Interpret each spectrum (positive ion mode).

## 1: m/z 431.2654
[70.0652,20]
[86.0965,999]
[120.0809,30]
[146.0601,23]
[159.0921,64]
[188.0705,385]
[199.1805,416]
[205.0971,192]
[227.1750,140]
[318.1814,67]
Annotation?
Ion C23H35N4O4+, likely [M+H]+ of C23H34N4O4; structure open. Likely class: Polypeptides. RT = 3.5 min.
Peaks:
86.0965: C5H12N+
159.0921: C10H11N2+
188.0705: C11H10NO2+
199.1805: C11H23N2O+
205.0971: C11H13N2O2+
227.1750: C12H23N2O2+
318.1814: C17H24N3O3+ (C6H11NO lost)
Structure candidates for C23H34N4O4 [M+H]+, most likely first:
CC(C)CC(N)C(=O)NC(CC(C)C)C(=O)NC(Cc1c[nH]c2ccccc12)C(=O)O: 0.17
CCC(C)C(N)C(=O)NC(CC(C)C)C(=O)NC(Cc1c[nH]c2ccccc12)C(=O)O: 0.12
CCC(C)C(NC(=O)C(N)CC(C)C)C(=O)NC(Cc1c[nH]c2ccccc12)C(=O)O: 0.10
CCC(C)C(N)C(=O)NC(C(=O)NC(Cc1c[nH]c2ccccc12)C(=O)O)C(C)CC: 0.08
not listed: 0.53

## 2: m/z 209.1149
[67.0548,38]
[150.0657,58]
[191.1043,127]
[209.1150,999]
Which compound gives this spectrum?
Best ion formula, uncertain: C10H18NaO3+. RT = 3.5 min.
Peaks:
67.0548: C5H7+ (C5H11NaO3 lost)
191.1043: C10H16NaO2+ (H2O lost)
209.1150: precursor

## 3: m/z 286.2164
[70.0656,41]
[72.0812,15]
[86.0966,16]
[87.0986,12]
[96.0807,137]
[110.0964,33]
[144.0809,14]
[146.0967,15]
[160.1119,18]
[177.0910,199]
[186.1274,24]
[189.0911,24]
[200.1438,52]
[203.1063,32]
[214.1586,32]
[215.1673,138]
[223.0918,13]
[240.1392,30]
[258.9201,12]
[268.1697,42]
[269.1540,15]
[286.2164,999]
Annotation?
Best ion formula, uncertain: C19H28NO+. RT = 3.6 min.
Peaks:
70.0656: C4H8N+
72.0812: C4H10N+
86.0966: C5H12N+
96.0807: C6H10N+ (C13H18O lost)
110.0964: C7H12N+ (C12H16O lost)
144.0809: C10H10N+ (C9H18O lost)
146.0967: C10H12N+ (C9H16O lost)
160.1119: C11H14N+ (C8H14O lost)
186.1274: C13H16N+ (C6H12O lost)
200.1438: C14H18N+ (C5H10O lost)
214.1586: C15H20N+ (C4H8O lost)
215.1673: C15H21N+•
286.2164: precursor

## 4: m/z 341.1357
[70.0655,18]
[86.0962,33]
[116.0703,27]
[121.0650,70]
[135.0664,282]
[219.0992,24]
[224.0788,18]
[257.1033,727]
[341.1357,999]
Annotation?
Ion C16H17N6O3+, likely [M+H]+ of C16H16N6O3; structure open. RT = 3.5 min.
Peaks:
121.0650: C8H9O+
135.0664: C6H7N4+
257.1033: C13H13N4O2+ (C3H4N2O lost)
341.1357: precursor
Structure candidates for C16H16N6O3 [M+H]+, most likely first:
clathridimine, CN1C(=N)NC(=Nc2nc(Cc3ccc4c(c3)OCO4)cn2C)C1=O: 0.13
Cc1noc(CNc2ncc(Cc3ccc4c(c3)OCO4)c(N)n2)n1 (in silico): 0.05
not listed: 0.82

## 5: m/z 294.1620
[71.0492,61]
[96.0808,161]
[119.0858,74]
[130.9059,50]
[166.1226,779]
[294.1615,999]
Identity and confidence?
Low-mass fragments fit 166.1226 C10H16NO+, 119.0858 C9H11+, 96.0808 C6H10N+, 71.0492 C4H7O+. Candidate ion formulas, none certain: C17H25ClNO+ (89% of fragment height). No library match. RT = 3.6 min

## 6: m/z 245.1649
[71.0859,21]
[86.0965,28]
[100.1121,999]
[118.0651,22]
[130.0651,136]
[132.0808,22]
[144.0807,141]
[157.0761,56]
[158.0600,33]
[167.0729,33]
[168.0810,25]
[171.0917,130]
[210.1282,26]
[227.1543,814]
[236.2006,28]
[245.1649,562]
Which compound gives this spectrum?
Tentatively 1-(1H-indol-3-yl)-2-(3-methylbutylamino)ethanone, CC(C)CCNCC(=O)c1c[nH]c2ccccc12 (C15H20N2O, [M+H]+). RT = 3.5 min.
Peaks:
100.1121: C6H14N+ (C9H7NO lost)
130.0651: C9H8N+ (C6H13NO lost)
144.0807: C10H10N+ (C5H11NO lost)
157.0761: C10H9N2+ (C5H12O lost)
171.0917: C11H11N2+ (C4H10O lost)
227.1543: C15H19N2+ (H2O lost)
245.1649: precursor
Structure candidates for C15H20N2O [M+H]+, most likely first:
1-(1H-indol-3-yl)-2-(3-methylbutylamino)ethanone, CC(C)CCNCC(=O)c1c[nH]c2ccccc12: 0.50
1-(1H-indol-3-yl)-2-(pentylamino)ethanone, CCCCCNCC(=O)c1c[nH]c2ccccc12: 0.19
not listed: 0.31

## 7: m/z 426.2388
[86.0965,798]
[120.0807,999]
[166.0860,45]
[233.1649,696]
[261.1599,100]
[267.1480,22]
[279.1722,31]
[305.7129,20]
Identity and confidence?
[M+H]+ of C24H31N3O4; a weak lead is Leu-Phe-Phe, CC(C)CC(N)C(=O)NC(Cc1ccccc1)C(=O)NC(Cc1ccccc1)C(=O)O or something close to it. Likely class: Polypeptides. RT = 3.6 min.
Peaks:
86.0965: C5H12N+
120.0807: C8H10N+
166.0860: C9H12NO2+
233.1649: C14H21N2O+ (C10H11NO3 lost)
261.1599: C15H21N2O2+ (C9H11NO2 lost)
Structure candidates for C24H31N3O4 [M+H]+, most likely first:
Phe-Leu-Phe, CC(C)CC(NC(=O)C(N)Cc1ccccc1)C(=O)NC(Cc1ccccc1)C(=O)O: 0.25
Leu-Phe-Phe, CC(C)CC(N)C(=O)NC(Cc1ccccc1)C(=O)NC(Cc1ccccc1)C(=O)O: 0.14
Phe-Phe-Leu, CC(C)CC(NC(=O)C(Cc1ccccc1)NC(=O)C(N)Cc1ccccc1)C(=O)O: 0.04
Phe-Ile-Phe, CCC(C)C(NC(=O)C(N)Cc1ccccc1)C(=O)NC(Cc1ccccc1)C(=O)O: 0.03
not listed: 0.54

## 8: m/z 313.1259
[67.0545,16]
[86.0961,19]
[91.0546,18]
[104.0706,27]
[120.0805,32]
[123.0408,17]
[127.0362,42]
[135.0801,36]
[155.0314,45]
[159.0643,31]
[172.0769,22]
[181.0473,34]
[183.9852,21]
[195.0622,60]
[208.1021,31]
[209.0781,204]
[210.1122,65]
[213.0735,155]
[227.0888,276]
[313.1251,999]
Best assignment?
Candidate ion formulas, none certain: C13H22NaO7+ (64% of fragment height). Top candidate: [M+Na]+ of C13H22O7. Assuming C13H22NaO7+: fragment formulas: 227.0888 C9H16NaO5+, 213.0735 C8H14NaO5+, 209.0781 C9H14NaO4+, 195.0622 C8H12NaO4+, 181.0473 C7H10NaO4+, 159.0643 C7H11O4+, 155.0314 C5H8NaO4+, 135.0801 C9H11O+, 127.0362 C4H8NaO3+, 123.0408 C5H8NaO2+, 91.0546 C7H7+, 67.0545 C5H7+. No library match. RT = 3.5 min

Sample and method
Source given for the study: environmental samples
Instrument: Q Exactive
Preparation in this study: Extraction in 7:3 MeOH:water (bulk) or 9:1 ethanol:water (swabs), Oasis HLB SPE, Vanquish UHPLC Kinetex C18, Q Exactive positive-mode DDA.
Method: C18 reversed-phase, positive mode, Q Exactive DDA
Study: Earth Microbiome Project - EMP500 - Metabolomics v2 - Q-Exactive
